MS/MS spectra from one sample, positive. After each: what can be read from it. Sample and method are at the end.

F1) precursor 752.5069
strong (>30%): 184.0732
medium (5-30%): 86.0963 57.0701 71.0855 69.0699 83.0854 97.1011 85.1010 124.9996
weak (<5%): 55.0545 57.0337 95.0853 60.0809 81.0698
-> Small ions: 97.1011 C7H13+, 86.0963 C5H12N+, 85.1010 C6H13+, 83.0854 C6H11+, 71.0855 C5H11+, 69.0699 C5H9+, 57.0701 C4H9+. Energy setting: 27.5.

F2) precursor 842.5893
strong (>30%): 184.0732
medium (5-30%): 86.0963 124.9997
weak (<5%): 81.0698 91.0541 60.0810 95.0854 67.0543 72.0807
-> A weak lead: PC 38:4;O2, C46H84NO10P, [M+H]+. (p = 0.67). Energy setting: 27.5.
Peak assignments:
86.0963 C5H12N+
124.9997 C2H6O4P+

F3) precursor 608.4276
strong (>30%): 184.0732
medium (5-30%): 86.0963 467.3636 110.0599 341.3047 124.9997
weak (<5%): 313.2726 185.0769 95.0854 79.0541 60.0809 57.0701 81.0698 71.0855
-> Likely the lipid PC 23:0 (C31H62NO8P, [M+H]+). (p = 0.84). Energy setting: 27.5.
Peak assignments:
86.0963 C5H12N+
110.0599 C6H8NO+
124.9997 C2H6O4P+
341.3047 C21H41O3+
467.3636 C28H52O3P+

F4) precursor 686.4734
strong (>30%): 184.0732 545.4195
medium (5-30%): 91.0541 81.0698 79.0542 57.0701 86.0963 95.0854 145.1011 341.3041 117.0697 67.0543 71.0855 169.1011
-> Tentative composition C35H70NNaO8P+. This spectrum alone may not be enough to confirm it. (p = 0.51). Energy setting: 27.5.
Peak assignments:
57.0701 C4H9+
67.0543 C5H7+
71.0855 C5H11+
79.0542 C6H7+
81.0698 C6H9+
86.0963 C5H12N+
91.0541 C7H7+
95.0854 C7H11+
117.0697 C9H9+
145.1011 C11H13+
169.1011 C13H13+
341.3041 C21H41O3+
545.4195 C34H57O5+

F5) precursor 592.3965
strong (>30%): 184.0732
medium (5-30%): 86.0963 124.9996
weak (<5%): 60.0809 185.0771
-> Likely the lipid PC 22:1 (C30H58NO8P, [M+H]+). (p = 0.87). Energy setting: 27.5.
Peak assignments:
86.0963 C5H12N+
124.9996 C2H6O4P+

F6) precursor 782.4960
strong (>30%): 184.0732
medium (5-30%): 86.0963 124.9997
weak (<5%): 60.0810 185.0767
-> Tentative composition C42H73NO10P+. (p = 0.56). Energy setting: 27.5.
Peak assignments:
86.0963 C5H12N+
124.9997 C2H6O4P+

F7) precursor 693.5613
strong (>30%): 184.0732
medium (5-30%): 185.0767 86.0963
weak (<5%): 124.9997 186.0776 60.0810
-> Lipid PC O-30:0 (C38H78NO7P, [M+H]+); chains and positions are not fixed. What was isolated is the M+1 isotope of that ion. (p = 0.91). Energy setting: 27.5.

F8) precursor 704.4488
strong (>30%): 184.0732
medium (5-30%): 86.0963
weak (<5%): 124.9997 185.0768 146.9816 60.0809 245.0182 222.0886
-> A weak lead: PC 28:3;O2, C36H66NO10P, [M+H]+. (p = 0.65). Energy setting: 27.5.
Peak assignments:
86.0963 C5H12N+
124.9997 C2H6O4P+

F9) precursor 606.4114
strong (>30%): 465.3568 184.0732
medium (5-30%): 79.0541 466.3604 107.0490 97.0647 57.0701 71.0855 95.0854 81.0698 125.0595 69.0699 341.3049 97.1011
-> Ranked ion formulas (unconfirmed): C31H61NO8P+, score 0.33; C33H56N3O7+, score 0.15. Small ions: 125.0595 C7H9O2+, 107.0490 C7H7O+, 97.1011 C7H13+, 97.0647 C6H9O+, 95.0854 C7H11+, 81.0698 C6H9+, 79.0541 C6H7+, 71.0855 C5H11+, 69.0699 C5H9+, 57.0701 C4H9+. Energy setting: 27.5.

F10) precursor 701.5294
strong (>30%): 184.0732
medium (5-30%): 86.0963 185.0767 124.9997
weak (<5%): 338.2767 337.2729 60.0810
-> Composition C39H75NO7P+; not identified further. Likely class: Glycerophospholipids. What was isolated is the M+1 isotope of that ion. (p = 0.97). Energy setting: 27.5.

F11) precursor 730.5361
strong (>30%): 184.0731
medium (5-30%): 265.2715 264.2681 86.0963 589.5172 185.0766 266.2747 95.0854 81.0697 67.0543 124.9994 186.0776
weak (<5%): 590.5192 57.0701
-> Tentative composition C40H77NO8P+. (p = 0.74). Energy setting: 27.5.
Peak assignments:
57.0701 C4H9+
67.0543 C5H7+
81.0697 C6H9+
86.0963 C5H12N+
95.0854 C7H11+
124.9994 C2H6O4P+
264.2681 C18H34N+
589.5172 C38H69O4+

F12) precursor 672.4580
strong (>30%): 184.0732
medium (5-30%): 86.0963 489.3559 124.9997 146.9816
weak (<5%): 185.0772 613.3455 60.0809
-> Ranked ion formulas (unconfirmed): C34H68NNaO8P+, score 0.25. Small ions: 86.0963 C5H12N+. Energy setting: 27.5.

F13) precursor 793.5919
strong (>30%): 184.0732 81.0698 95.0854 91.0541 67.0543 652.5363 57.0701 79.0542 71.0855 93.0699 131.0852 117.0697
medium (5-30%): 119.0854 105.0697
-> Likely the lipid PC O-38:6 (C46H82NO7P, [M+H]+). What was isolated is the M+1 isotope of that ion. (p = 0.84). Energy setting: 27.5.

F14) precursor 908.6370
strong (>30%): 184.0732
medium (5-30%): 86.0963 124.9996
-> [M]+ of C51H91NO10P; a weak lead is PC(DiMe(13,5)/MonoMe(11,3)), CCCCCc1oc(CCCCCCCCCCCCC(=O)OCC(COP(=O)(O)OCC[N+](C)(C)C)OC(=O)CCCCCCCCCCc2oc(CCC)cc2C)c(C)c1C or something close to it. (p = 0.53). Energy setting: 27.5.
Peak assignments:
86.0963 C5H12N+
124.9996 C2H6O4P+

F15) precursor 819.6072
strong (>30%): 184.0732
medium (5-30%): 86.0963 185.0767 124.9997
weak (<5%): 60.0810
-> Likely the lipid PC O-40:7 (C48H84NO7P, [M+H]+). What was isolated is the M+1 isotope of that ion. (p = 0.81). Energy setting: 27.5.

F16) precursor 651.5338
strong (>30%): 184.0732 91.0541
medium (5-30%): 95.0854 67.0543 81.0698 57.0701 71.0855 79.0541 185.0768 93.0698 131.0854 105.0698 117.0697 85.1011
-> Small ions: 131.0854 C10H11+, 117.0697 C9H9+, 105.0698 C8H9+, 95.0854 C7H11+, 93.0698 C7H9+, 91.0541 C7H7+, 85.1011 C6H13+, 81.0698 C6H9+, 79.0541 C6H7+, 71.0855 C5H11+, 67.0543 C5H7+, 57.0701 C4H9+. Possible markers: 91.0541 (benzyl or tropylium). Energy setting: 27.5.

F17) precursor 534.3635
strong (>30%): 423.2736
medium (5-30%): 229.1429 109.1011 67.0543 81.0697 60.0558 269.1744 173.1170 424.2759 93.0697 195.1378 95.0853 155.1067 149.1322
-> Tentative composition C27H52NO9+. (p = 0.76). Energy setting: 27.5.
Peak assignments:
67.0543 C5H7+
81.0697 C6H9+
93.0697 C7H9+
95.0853 C7H11+
109.1011 C8H13+
149.1322 C11H17+
155.1067 C9H15O2+
173.1170 C9H17O3+
195.1378 C12H19O2+
229.1429 C12H21O4+
269.1744 C15H25O4+
423.2736 C24H39O6+

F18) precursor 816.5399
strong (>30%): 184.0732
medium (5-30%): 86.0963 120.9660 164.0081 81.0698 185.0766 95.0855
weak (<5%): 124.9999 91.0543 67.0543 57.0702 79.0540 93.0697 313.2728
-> Small ions: 95.0855 C7H11+, 86.0963 C5H12N+, 81.0698 C6H9+. Energy setting: 27.5.

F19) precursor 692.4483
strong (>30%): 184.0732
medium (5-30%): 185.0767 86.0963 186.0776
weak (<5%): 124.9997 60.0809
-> Tentative composition C35H67NO10P+. Energy setting: 27.5.
Peak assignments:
86.0963 C5H12N+
124.9997 C2H6O4P+

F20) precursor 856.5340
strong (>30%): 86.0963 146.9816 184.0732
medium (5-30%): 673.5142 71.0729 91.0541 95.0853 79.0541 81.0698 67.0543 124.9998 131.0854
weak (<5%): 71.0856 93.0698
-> Small ions: 131.0854 C10H11+, 95.0853 C7H11+, 91.0541 C7H7+, 86.0963 C5H12N+, 81.0698 C6H9+, 79.0541 C6H7+, 67.0543 C5H7+. Energy setting: 27.5.

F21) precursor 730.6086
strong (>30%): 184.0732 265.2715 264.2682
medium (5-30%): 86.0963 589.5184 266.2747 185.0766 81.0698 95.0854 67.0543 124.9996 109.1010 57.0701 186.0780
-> Small ions: 109.1010 C8H13+, 95.0854 C7H11+, 86.0963 C5H12N+, 81.0698 C6H9+, 67.0543 C5H7+, 57.0701 C4H9+. Energy setting: 27.5.

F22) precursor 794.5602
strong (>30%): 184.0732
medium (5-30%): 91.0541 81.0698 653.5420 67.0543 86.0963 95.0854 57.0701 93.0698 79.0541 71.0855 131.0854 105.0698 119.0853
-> Tentative composition C45H79NO8P+. What was isolated is the M+2 isotope of that ion. (p = 0.85). Energy setting: 27.5.

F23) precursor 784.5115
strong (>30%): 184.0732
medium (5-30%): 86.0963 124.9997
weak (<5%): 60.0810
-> A weak lead: PC 34:5;O2, C42H74NO10P, [M+H]+. (p = 0.62). Energy setting: 27.5.
Peak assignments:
86.0963 C5H12N+
124.9997 C2H6O4P+

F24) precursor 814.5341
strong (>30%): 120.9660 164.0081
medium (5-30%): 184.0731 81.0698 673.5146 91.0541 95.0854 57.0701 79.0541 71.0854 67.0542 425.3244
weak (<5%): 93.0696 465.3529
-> Tentative composition C45H78NNaO8P+. Much of the strong signal is not assigned to this ion. Energy setting: 27.5.

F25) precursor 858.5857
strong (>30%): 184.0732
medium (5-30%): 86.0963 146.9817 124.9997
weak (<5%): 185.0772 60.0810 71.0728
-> Tentative composition C46H85NO11P+. (p = 0.80). Energy setting: 27.5.
Peak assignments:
86.0963 C5H12N+
124.9997 C2H6O4P+

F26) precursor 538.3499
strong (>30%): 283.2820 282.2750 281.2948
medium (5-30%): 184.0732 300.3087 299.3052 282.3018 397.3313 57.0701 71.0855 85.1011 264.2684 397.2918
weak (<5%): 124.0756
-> Small ions: 85.1011 C6H13+, 71.0855 C5H11+, 57.0701 C4H9+. Energy setting: 27.5.

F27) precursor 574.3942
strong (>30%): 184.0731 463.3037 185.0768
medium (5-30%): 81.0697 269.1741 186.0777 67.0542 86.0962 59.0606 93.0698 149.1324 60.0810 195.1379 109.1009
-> Small ions: 149.1324 C11H17+, 109.1009 C8H13+, 93.0698 C7H9+, 86.0962 C5H12N+, 81.0697 C6H9+, 67.0542 C5H7+, 60.0810 C3H10N+, 59.0606 C2H7N2+. Energy setting: 27.5.

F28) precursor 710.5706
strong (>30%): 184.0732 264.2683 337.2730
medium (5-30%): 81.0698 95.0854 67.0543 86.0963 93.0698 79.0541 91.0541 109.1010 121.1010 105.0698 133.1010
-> Ranked ion formulas (unconfirmed): C45H76NO5+, score 0.85. If C45H76NO5+: peaks explained: 337.2730 C21H37O3+, 264.2683 C18H34N+, 133.1010 C10H13+, 109.1010 C8H13+, 105.0698 C8H9+, 95.0854 C7H11+, 93.0698 C7H9+, 91.0541 C7H7+, 81.0698 C6H9+, 79.0541 C6H7+, 67.0543 C5H7+. Energy setting: 27.5.

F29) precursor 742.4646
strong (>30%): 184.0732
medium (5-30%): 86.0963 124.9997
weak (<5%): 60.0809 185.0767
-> Ranked ion formulas (unconfirmed): C39H69NO10P+, score 0.81; C44H65NNaO7+, score 0.19. The first would be C39H68NO10P as [M+H]+. If C39H69NO10P+: assigned ions: 124.9997 C2H6O4P+, 86.0963 C5H12N+. Energy setting: 27.5.
